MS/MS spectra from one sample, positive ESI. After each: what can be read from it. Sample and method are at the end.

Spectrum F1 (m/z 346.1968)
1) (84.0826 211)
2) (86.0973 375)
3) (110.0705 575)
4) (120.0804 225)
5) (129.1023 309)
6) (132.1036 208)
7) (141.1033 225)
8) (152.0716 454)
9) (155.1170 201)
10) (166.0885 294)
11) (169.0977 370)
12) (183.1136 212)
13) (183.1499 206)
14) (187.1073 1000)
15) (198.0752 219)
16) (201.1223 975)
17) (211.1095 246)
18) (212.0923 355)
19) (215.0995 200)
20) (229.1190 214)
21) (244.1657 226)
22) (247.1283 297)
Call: [M+H]+ of C15H27N3O6; a weak lead is Leu-Asp-Val, CC(C)CC(N)C(=O)NC(CC(=O)O)C(=O)NC(C(=O)O)C(C)C or something close to it. RT = 2.5 min.
Candidates for C15H27N3O6 [M+H]+, with the chance of each: Val-Asp-Ile, CCC(C)C(NC(=O)C(CC(=O)O)NC(=O)C(N)C(C)C)C(=O)O (6%); Leu-Asp-Val, CC(C)CC(N)C(=O)NC(CC(=O)O)C(=O)NC(C(=O)O)C(C)C (5%); Val-Asp-Leu, CC(C)CC(NC(=O)C(CC(=O)O)NC(=O)C(N)C(C)C)C(=O)O (4%); something else (85%)
Fragment ions: 84.0826 C5H10N+; 86.0973 C5H12N+; 110.0705 C5H8N3+; 120.0804 C8H10N+; 129.1023 C6H13N2O+; 132.1036 C6H14NO2+; 141.1033 C7H13N2O+; 152.0716 C8H10NO2+; 155.1170 C8H15N2O+; 169.0977 C8H13N2O2+; 183.1136 C9H15N2O2+; 183.1499 C10H19N2O+; 187.1073 C8H15N2O3+; 198.0752 C9H12NO4+; 201.1223 C9H17N2O3+; 211.1095 C10H15N2O3+; 212.0923 C10H14NO4+; 229.1190 C10H17N2O4+; 244.1657 C11H22N3O3+; 247.1283 C10H19N2O5+ (C5H9NO lost)

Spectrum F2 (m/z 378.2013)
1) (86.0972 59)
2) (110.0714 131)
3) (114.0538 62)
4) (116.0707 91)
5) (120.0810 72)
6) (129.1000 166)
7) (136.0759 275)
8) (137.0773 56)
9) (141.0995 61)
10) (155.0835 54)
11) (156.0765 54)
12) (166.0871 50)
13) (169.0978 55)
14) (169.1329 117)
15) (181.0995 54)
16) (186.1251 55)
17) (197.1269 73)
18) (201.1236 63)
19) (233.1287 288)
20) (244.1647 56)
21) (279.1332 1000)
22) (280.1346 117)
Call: [M+H]+ of C19H27N3O5; a weak lead is Val-Pro-Tyr, CC(C)C(N)C(=O)N1CCCC1C(=O)NC(Cc1ccc(O)cc1)C(=O)O or something close to it. Class: Carboxylic acids and derivatives. RT = 2.3 min.
Candidates for C19H27N3O5 [M+H]+, with the chance of each: Val-Pro-Tyr, CC(C)C(N)C(=O)N1CCCC1C(=O)NC(Cc1ccc(O)cc1)C(=O)O (51%); something else (49%)
Fragment ions: 86.0972 C5H12N+; 110.0714 C5H8N3+; 114.0538 C5H8NO2+; 116.0707 C5H10NO2+; 120.0810 C8H10N+; 136.0759 C8H10NO+; 155.0835 C7H11N2O2+; 156.0765 C6H10N3O2+; 166.0871 C9H12NO2+; 169.0978 C8H13N2O2+; 169.1329 C9H17N2O+; 181.0995 C14H13+; 197.1269 C10H17N2O2+; 201.1236 C9H17N2O3+; 233.1287 C13H17N2O2+; 244.1647 C11H22N3O3+; 279.1332 C14H19N2O4+ (C5H9NO lost)

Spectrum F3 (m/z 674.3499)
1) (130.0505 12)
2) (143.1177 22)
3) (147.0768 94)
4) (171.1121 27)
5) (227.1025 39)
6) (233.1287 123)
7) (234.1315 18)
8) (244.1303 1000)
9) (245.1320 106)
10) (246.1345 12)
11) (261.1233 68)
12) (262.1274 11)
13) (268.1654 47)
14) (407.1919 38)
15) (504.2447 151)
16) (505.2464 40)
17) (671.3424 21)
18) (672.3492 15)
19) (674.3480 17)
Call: [M+H]+ of C32H47N7O9; a weak lead is CC(N)C(=O)NC(C(=O)N1CCCC1C(=O)NC(Cc1ccc(O)cc1)C(=O)N1CCCC1C(=O)NC(CCC(N)=O)C(=O)O)C(C)C or something close to it. RT = 2.6 min.
Candidates for C32H47N7O9 [M+H]+, with the chance of each: CC(N)C(=O)NC(C(=O)N1CCCC1C(=O)NC(Cc1ccc(O)cc1)C(=O)N1CCCC1C(=O)NC(CCC(N)=O)C(=O)O)C(C)C (51%); something else (49%)
Fragment ions: 147.0768 C5H11N2O3+; 233.1287 C13H17N2O2+; 261.1233 C14H17N2O3+; 268.1654 C13H22N3O3+; 674.3480 C32H48N7O9+ precursor

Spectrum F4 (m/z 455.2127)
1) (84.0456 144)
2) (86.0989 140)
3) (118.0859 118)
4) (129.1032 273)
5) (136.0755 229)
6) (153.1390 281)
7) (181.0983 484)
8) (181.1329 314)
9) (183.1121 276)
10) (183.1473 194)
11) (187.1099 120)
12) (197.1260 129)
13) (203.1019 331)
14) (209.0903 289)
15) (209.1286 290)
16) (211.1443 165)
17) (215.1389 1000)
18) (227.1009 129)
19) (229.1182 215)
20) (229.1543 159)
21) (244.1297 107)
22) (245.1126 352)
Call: C20H31N4O8+; most likely C20H30N4O8 as [M+H]+. No structure assigned. RT = 2.1 min.
Fragment ions: 84.0456 C4H6NO+; 118.0859 C5H12NO2+; 129.1032 C6H13N2O+; 136.0755 C8H10NO+; 153.1390 C9H17N2+; 181.0983 C9H13N2O2+; 181.1329 C10H17N2O+; 183.1121 C9H15N2O2+; 183.1473 C10H19N2O+; 197.1260 C5H17N4O4+; 203.1019 C8H15N2O4+; 209.1286 C11H17N2O2+; 211.1443 C11H19N2O2+; 215.1389 C10H19N2O3+; 229.1182 C10H17N2O4+; 229.1543 C11H21N2O3+; 244.1297 C10H18N3O4+; 245.1126 C10H17N2O5+

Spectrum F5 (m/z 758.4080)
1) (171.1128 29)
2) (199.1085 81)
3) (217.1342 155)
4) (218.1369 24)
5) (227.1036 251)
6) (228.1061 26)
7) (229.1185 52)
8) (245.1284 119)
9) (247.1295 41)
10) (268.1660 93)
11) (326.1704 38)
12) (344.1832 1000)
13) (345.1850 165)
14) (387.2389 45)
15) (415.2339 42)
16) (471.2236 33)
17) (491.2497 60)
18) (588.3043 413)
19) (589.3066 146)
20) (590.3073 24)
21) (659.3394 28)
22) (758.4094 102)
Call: C37H56N7O10+; most likely C37H55N7O10 as [M+H]+. No structure assigned. RT = 3.6 min.
Candidates for C37H55N7O10 [M+H]+, with the chance of each: CC(NC(=O)C(N)C(C)C)C(=O)N1CCCC1C(=O)NC(Cc1ccccc1)C(=O)N1CCCC1C(=O)NC(CCC(=O)O)C(=O)NC(C(=O)O)C(C)C (in silico) (22%); something else (78%)
Fragment ions: 199.1085 C9H15N2O3+; 217.1342 C13H17N2O+; 245.1284 C14H17N2O2+; 268.1660 C13H22N3O3+; 758.4094 C37H56N7O10+ precursor

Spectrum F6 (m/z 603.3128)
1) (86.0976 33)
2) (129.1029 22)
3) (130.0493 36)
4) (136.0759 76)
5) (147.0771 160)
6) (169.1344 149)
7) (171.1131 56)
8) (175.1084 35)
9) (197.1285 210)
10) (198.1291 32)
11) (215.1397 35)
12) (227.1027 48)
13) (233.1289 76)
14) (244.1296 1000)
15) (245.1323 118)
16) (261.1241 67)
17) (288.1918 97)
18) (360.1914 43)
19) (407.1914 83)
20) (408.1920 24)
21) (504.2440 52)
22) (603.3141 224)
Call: Likely CC(C)C(N)C(=O)N1CCCC1C(=O)NC(Cc1ccc(O)cc1)C(=O)N1CCCC1C(=O)NC(CCC(N)=O)C(=O)O or a close isomer (C29H42N6O8, [M+H]+). RT = 2.4 min.
Candidates for C29H42N6O8 [M+H]+, with the chance of each: CC(C)C(N)C(=O)N1CCCC1C(=O)NC(Cc1ccc(O)cc1)C(=O)N1CCCC1C(=O)NC(CCC(N)=O)C(=O)O (76%); something else (24%)
Fragment ions: 136.0759 C8H10NO+; 147.0771 C5H11N2O3+; 169.1344 C9H17N2O+; 171.1131 C8H15N2O2+; 197.1285 C10H17N2O2+; 233.1289 C13H17N2O2+; 244.1296 C10H18N3O4+; 261.1241 C14H17N2O3+; 288.1918 C13H26N3O4+; 504.2440 C24H34N5O7+ (C5H9NO lost); 603.3141 C29H43N6O8+ precursor

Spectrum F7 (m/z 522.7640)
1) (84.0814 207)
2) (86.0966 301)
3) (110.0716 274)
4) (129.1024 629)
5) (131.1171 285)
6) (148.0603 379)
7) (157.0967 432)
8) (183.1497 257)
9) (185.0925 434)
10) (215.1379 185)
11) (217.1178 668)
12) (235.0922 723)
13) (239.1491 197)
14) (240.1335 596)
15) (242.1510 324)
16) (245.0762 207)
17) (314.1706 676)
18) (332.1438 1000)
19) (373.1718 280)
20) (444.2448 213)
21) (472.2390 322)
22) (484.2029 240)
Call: By mass alone: 86.0966 C5H12N+, 84.0814 C5H10N+. RT = 2.4 min

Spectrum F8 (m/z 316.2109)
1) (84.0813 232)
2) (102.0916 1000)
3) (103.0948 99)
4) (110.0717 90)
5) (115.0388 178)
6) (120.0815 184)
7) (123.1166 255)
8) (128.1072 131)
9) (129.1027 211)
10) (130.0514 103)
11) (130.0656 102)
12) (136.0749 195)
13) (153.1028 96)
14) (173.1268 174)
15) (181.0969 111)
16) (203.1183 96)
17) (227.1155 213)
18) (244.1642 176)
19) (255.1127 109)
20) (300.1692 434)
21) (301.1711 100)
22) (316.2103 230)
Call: Tentative composition C16H30NO5+. This scan alone may not settle the call. RT = 2.3 min.
Candidates for C16H29NO5 [M+H]+, with the chance of each: COC(=O)CCC(=O)OCCN1C(C)(C)CC(O)CC1(C)C (27%); C=C(CC(=O)OC)OOCCN1C(C)(C)CC(O)CC1(C)C (5%); COC(=O)CCC(=O)OCCN1C(C)(C)CCC(O)C1(C)C (4%); something else (64%)
Fragment ions: 84.0813 C5H10N+; 102.0916 C5H12NO+; 115.0388 C5H7O3+; 120.0815 C8H10N+; 123.1166 C9H15+; 128.1072 C7H14NO+; 130.0514 C5H8NO3+; 130.0656 C9H8N+; 136.0749 C8H10NO+; 316.2103 C16H30NO5+ precursor

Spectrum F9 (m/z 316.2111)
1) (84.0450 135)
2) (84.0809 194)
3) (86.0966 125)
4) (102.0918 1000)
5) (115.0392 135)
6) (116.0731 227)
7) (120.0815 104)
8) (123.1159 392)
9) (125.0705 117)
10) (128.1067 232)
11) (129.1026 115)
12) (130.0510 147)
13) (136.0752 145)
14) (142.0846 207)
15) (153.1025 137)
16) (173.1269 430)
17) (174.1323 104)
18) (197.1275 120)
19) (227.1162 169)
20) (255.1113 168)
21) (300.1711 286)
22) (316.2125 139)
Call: By mass alone: 86.0966 C5H12N+, 84.0809 C5H10N+, 84.0450 C4H6NO+. RT = 2.0 min

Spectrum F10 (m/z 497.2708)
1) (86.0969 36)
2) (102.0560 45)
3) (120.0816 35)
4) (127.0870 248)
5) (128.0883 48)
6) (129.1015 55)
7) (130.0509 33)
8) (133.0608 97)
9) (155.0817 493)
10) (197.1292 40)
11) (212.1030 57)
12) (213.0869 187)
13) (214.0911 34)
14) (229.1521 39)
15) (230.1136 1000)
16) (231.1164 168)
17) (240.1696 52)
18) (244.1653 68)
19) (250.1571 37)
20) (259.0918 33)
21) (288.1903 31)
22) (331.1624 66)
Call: [M+H]+ of C22H36N6O7; a weak lead is CCC(C)C(NC(=O)C1CCCN1C(=O)CN)C(=O)N1CCCC1C(=O)NC(CC(N)=O)C(=O)O or something close to it. RT = 2.2 min.
Candidates for C22H36N6O7 [M+H]+, with the chance of each: CCC(C)C(NC(=O)C1CCCN1C(=O)CN)C(=O)N1CCCC1C(=O)NC(CC(N)=O)C(=O)O (30%); CC(C)CC(NC(=O)C1CCCN1C(=O)CN)C(=O)N1CCCC1C(=O)NC(CC(N)=O)C(=O)O (in silico) (10%); something else (60%)
Fragment ions: 102.0560 C4H8NO2+; 127.0870 C6H11N2O+; 129.1015 C6H13N2O+; 133.0608 C4H9N2O3+; 155.0817 C7H11N2O2+; 197.1292 C10H17N2O2+; 212.1030 C9H14N3O3+; 230.1136 C9H16N3O4+; 244.1653 C11H22N3O3+

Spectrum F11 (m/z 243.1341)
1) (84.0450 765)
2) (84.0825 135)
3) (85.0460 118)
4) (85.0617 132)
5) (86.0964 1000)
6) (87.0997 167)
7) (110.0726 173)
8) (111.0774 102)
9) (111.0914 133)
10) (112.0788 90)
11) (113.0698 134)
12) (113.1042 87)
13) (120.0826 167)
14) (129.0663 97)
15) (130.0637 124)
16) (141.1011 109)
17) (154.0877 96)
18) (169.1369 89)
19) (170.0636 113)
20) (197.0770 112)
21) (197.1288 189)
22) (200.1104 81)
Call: C11H19N2O4+; most likely C11H18N2O4 as [M+H]+. No structure assigned. RT = 2.3 min.
Candidates for C11H18N2O4 [M+H]+, with the chance of each: Pyroglutamylleucine, CC(C)CC(NC(=O)C1CCC(=O)N1)C(=O)O (15%); CC=C(NC=O)C(=O)NC(CC(C)C)C(=O)O (in silico) (5%); PyroglutamylIsoleucine, CCC(C)C(NC(=O)C1CCC(=O)N1)C(=O)O (4%); something else (76%)
Fragment ions: 84.0450 C4H6NO+; 84.0825 C5H10N+; 86.0964 C5H12N+; 111.0914 C6H11N2+; 113.0698 C5H9N2O+; 120.0826 C8H10N+; 129.0663 C5H9N2O2+; 130.0637 C9H8N+; 141.1011 C7H13N2O+; 154.0877 C8H12NO2+ (C3H7NO2 lost); 197.1288 C10H17N2O2+ (CH2O2 lost)

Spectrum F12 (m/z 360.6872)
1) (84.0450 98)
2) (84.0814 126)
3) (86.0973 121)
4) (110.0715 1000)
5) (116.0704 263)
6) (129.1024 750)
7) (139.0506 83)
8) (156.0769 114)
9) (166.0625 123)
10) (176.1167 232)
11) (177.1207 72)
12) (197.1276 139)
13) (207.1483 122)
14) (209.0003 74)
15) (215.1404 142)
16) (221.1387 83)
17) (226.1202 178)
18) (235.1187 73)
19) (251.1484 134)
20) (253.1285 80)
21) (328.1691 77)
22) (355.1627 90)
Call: By mass alone: 116.0704 C5H10NO2+, 86.0973 C5H12N+, 84.0814 C5H10N+, 84.0450 C4H6NO+. RT = 2.0 min

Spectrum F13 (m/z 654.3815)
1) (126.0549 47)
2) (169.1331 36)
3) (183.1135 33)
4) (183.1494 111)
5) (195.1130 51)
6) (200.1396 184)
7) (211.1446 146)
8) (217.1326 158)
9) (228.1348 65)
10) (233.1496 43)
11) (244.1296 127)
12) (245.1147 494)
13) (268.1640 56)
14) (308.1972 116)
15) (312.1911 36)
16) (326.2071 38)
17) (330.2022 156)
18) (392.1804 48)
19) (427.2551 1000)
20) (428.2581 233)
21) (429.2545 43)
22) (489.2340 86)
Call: [M+H]+ of C30H51N7O9; a weak lead is CCC(C)C(NC(=O)C(N)CC(N)=O)C(=O)N1CCCC1C(=O)N1CCCC1C(=O)NC(CC(C)C)C(=O)NC(C(=O)O)C(C)O or something close to it. This scan alone may not settle the call. RT = 3.2 min.
Candidates for C30H51N7O9 [M+H]+, with the chance of each: CCC(C)C(NC(=O)C(N)CC(N)=O)C(=O)N1CCCC1C(=O)N1CCCC1C(=O)NC(CC(C)C)C(=O)NC(C(=O)O)C(C)O (30%); CC(C)CC(NC(=O)C1CCCN1C(=O)C1CCCN1C(=O)C(CC(C)C)NC(=O)C(N)CC(N)=O)C(=O)NC(C(=O)O)C(C)O (5%); something else (65%)
Fragment ions: 126.0549 C6H8NO2+; 183.1494 C10H19N2O+; 195.1130 C10H15N2O2+; 200.1396 C9H18N3O2+; 211.1446 C11H19N2O2+; 217.1326 C13H17N2O+; 228.1348 C10H18N3O3+; 308.1972 C16H26N3O3+; 489.2340 C19H33N6O9+

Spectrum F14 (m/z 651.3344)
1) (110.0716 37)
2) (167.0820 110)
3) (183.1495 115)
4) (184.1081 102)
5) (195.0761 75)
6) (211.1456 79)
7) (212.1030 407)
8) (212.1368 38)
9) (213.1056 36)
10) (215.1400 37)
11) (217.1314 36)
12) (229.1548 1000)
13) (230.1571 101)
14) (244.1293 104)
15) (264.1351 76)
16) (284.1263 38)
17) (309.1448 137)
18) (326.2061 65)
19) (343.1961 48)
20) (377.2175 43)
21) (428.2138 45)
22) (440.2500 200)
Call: C30H47N6O10+; most likely C30H46N6O10 as [M+H]+. No structure assigned. This scan alone may not settle the call. RT = 4.0 min.
Fragment ions: 167.0820 C8H11N2O2+; 183.1495 C10H19N2O+; 184.1081 C8H14N3O2+; 195.0761 C9H11N2O3+; 211.1456 C11H19N2O2+; 212.1030 C9H14N3O3+; 229.1548 C11H21N2O3+; 244.1293 C10H18N3O4+; 264.1351 C13H18N3O3+

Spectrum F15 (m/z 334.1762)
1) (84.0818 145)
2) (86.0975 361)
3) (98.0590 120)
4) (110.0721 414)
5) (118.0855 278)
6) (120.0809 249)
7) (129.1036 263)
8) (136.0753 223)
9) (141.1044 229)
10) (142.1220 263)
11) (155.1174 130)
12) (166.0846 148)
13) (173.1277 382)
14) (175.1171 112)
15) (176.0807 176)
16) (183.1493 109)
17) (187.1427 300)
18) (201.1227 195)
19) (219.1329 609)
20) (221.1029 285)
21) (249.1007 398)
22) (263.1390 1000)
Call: [M+H]+ of C17H23N3O4; a weak lead is Ala-Pro-Phe, CC(N)C(=O)N1CCCC1C(=O)NC(Cc1ccccc1)C(=O)O or something close to it. RT = 2.5 min.
Candidates for C17H23N3O4 [M+H]+, with the chance of each: Ala-Pro-Phe, CC(N)C(=O)N1CCCC1C(=O)NC(Cc1ccccc1)C(=O)O (58%); something else (42%)
Fragment ions: 84.0818 C5H10N+; 86.0975 C5H12N+; 98.0590 C5H8NO+; 110.0721 C5H8N3+; 118.0855 C5H12NO2+; 120.0809 C8H10N+; 129.1036 C6H13N2O+; 136.0753 C8H10NO+; 142.1220 C8H16NO+; 155.1174 C8H15N2O+; 166.0846 C9H12NO2+; 173.1277 C8H17N2O2+; 176.0807 C9H10N3O+; 183.1493 C10H19N2O+; 187.1427 C9H19N2O2+; 201.1227 C9H17N2O3+; 219.1329 C9H19N2O4+; 249.1007 C16H13N2O+ (CH11NO3 lost); 263.1390 C14H19N2O3+ (C3H5NO lost)

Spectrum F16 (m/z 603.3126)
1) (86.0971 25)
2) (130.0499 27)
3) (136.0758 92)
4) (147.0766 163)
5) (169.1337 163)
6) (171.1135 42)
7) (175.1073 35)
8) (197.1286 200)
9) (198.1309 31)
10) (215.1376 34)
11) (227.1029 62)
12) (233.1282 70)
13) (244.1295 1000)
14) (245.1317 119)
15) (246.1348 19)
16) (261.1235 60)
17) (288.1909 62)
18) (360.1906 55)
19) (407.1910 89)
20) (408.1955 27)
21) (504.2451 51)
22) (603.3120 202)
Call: Likely CC(C)C(N)C(=O)N1CCCC1C(=O)NC(Cc1ccc(O)cc1)C(=O)N1CCCC1C(=O)NC(CCC(N)=O)C(=O)O or a close isomer (C29H42N6O8, [M+H]+). RT = 2.4 min.
Candidates for C29H42N6O8 [M+H]+, with the chance of each: CC(C)C(N)C(=O)N1CCCC1C(=O)NC(Cc1ccc(O)cc1)C(=O)N1CCCC1C(=O)NC(CCC(N)=O)C(=O)O (77%); something else (23%)
Fragment ions: 136.0758 C8H10NO+; 147.0766 C5H11N2O3+; 169.1337 C9H17N2O+; 171.1135 C8H15N2O2+; 197.1286 C10H17N2O2+; 233.1282 C13H17N2O2+; 244.1295 C10H18N3O4+; 261.1235 C14H17N2O3+; 288.1909 C13H26N3O4+; 504.2451 C24H34N5O7+ (C5H9NO lost); 603.3120 C29H43N6O8+ precursor

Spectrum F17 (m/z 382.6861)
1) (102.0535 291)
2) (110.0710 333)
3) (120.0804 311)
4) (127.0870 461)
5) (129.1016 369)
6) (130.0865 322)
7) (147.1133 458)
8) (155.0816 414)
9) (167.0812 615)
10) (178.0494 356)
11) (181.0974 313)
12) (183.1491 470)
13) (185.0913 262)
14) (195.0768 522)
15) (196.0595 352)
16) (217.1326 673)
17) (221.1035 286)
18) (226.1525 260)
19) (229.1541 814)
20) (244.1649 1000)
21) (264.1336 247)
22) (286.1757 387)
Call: By mass alone: 102.0535 C4H8NO2+. RT = 1.9 min

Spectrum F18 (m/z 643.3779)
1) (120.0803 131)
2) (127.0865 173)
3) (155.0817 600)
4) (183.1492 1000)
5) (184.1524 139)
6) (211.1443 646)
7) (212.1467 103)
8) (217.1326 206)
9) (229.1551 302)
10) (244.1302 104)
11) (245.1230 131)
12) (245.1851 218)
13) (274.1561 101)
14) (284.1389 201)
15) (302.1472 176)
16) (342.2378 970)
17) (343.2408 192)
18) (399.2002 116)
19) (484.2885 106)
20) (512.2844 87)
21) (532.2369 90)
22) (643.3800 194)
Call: [M+H]+ of C33H50N6O7; a weak lead is CCC(C)C(NC(=O)C1CCCN1C(=O)C(Cc1ccccc1)NC(=O)C1CCCN1C(=O)CN)C(=O)NC(CC(C)C)C(=O)O or something close to it. Class: Polypeptides. RT = 4.1 min.
Candidates for C33H50N6O7 [M+H]+, with the chance of each: CCC(C)C(NC(=O)C(NC(=O)C1CCCN1C(=O)C(Cc1ccccc1)NC(=O)C1CCCN1C(=O)CN)C(C)CC)C(=O)O (9%); CCC(C)C(NC(=O)C1CCCN1C(=O)C(Cc1ccccc1)NC(=O)C1CCCN1C(=O)CN)C(=O)NC(CC(C)C)C(=O)O (3%); something else (88%)
Fragment ions: 120.0803 C8H10N+; 127.0865 C6H11N2O+; 155.0817 C7H11N2O2+; 183.1492 C10H19N2O+; 211.1443 C11H19N2O2+; 217.1326 C13H17N2O+; 229.1551 C11H21N2O3+; 244.1302 C10H18N3O4+; 245.1851 C12H25N2O3+; 512.2844 C27H38N5O5+; 643.3800 C33H51N6O7+ precursor

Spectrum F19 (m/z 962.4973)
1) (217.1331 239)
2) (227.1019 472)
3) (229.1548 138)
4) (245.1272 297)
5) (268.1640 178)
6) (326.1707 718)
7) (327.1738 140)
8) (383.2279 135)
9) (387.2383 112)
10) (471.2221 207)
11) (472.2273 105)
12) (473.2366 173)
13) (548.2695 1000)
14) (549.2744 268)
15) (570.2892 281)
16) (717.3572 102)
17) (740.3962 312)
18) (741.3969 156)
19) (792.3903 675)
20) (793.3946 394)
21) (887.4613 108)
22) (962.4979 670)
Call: C48H68N9O12+; most likely C48H67N9O12 as [M+H]+. No structure assigned. RT = 4.1 min.
Candidates for C48H67N9O12 [M+H]+, with the chance of each: CC(NC(=O)C(N)C(C)C)C(=O)N1CCCC1C(=O)NC(Cc1ccccc1)C(=O)N1CCCC1C(=O)NC(CCC(=O)O)C(=O)NC(C(=O)NC(Cc1ccccc1)C(=O)NCC(=O)O)C(C)C (in silico) (14%); something else (86%)
Fragment ions: 217.1331 C13H17N2O+; 887.4613 C46H63N8O10+ (C2H5NO2 lost); 962.4979 C48H68N9O12+ precursor

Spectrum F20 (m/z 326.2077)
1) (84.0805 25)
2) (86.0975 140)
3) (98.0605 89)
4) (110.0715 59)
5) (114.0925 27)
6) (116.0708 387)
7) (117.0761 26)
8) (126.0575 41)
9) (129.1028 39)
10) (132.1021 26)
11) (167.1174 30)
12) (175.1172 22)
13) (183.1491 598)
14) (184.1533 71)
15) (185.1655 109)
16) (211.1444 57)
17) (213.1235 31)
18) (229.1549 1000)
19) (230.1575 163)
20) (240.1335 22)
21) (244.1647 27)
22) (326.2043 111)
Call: [M+H]+ of C16H27N3O4; a weak lead is Pro-Pro-Ile, CCC(C)C(NC(=O)C1CCCN1C(=O)C1CCCN1)C(=O)O or something close to it. RT = 1.9 min.
Candidates for C16H27N3O4 [M+H]+, with the chance of each: Pro-Ile-Pro, CCC(C)C(NC(=O)C1CCCN1)C(=O)N1CCCC1C(=O)O (20%); Pro-Pro-Ile, CCC(C)C(NC(=O)C1CCCN1C(=O)C1CCCN1)C(=O)O (11%); Pro-Leu-Pro, CC(C)CC(NC(=O)C1CCCN1)C(=O)N1CCCC1C(=O)O (8%); Pro-Pro-Leu, CC(C)CC(NC(=O)C1CCCN1C(=O)C1CCCN1)C(=O)O (5%); something else (56%)
Fragment ions: 86.0975 C5H12N+; 98.0605 C5H8NO+; 110.0715 C5H8N3+; 116.0708 C5H10NO2+; 183.1491 C10H19N2O+; 185.1655 C10H21N2O+; 211.1444 C11H19N2O2+; 229.1549 C11H21N2O3+ (C5H7NO lost); 326.2043 C16H28N3O4+ precursor

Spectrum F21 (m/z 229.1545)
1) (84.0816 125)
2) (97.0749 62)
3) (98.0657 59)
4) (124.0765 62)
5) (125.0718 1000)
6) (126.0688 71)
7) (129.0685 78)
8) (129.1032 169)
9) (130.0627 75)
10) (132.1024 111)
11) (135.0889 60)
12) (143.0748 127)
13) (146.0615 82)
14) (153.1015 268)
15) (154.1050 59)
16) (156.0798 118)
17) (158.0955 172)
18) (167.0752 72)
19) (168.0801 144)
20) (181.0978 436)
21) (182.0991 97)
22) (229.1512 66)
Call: Tentative composition C11H21N2O3+. This scan alone may not settle the call. RT = 2.1 min.
Fragment ions: 84.0816 C5H10N+; 97.0749 C5H9N2+; 124.0765 C7H10NO+; 125.0718 C6H9N2O+; 129.0685 C10H9+; 129.1032 C6H13N2O+; 132.1024 C6H14NO2+ (C5H7NO lost); 153.1015 C8H13N2O+ (C3H8O2 lost); 158.0955 C11H12N+ (H9NO3 lost); 181.0978 C9H13N2O2+ (C2H8O lost)

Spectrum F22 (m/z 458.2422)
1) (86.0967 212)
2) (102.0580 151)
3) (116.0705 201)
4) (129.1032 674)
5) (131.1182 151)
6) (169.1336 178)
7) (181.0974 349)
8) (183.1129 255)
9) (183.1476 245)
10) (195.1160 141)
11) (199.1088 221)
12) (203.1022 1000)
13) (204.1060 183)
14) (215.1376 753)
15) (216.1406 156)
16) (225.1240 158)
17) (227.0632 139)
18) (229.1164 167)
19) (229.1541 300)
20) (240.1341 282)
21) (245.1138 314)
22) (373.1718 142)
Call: By mass alone: 116.0705 C5H10NO2+, 86.0967 C5H12N+. RT = 2.1 min

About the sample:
Source given for the study: environmental samples
Mass spectrometer: maXis
Preparation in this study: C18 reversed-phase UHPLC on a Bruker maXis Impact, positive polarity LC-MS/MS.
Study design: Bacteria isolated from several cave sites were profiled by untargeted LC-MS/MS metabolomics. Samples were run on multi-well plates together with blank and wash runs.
Material: bacterial isolate
Setting: cave
Study: Cave Bacteria Metabolic Profiling
